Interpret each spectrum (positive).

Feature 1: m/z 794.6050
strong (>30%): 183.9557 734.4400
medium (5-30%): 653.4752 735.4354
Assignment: Tentative composition C46H85NO7P+. Likely class: Glycerophospholipids. This scan alone may not settle the call. Confidence 0.84. Elutes at 1243 s.
Peak formulas, by exact mass: 653.4752 = C37H68NO6P+•

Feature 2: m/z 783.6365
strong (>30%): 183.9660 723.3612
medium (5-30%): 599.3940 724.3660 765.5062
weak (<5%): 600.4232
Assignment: Tentative composition C45H88N2O6P+. This scan alone may not settle the call. Elutes at 1239 s.

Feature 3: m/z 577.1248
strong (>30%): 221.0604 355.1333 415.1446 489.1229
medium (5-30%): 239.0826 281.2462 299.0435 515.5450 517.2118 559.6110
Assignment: Likely siloxane background ion. This scan alone may not settle the call. Confidence 0.93. Elutes at 1215 s.

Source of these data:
MS platform: LTQ Velos ETD
Study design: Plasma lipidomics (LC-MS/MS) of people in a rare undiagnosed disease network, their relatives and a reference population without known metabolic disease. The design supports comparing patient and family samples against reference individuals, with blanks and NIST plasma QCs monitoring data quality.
Run type: pooled QC
Method: LC-MS/MS lipidomics positive mode
Data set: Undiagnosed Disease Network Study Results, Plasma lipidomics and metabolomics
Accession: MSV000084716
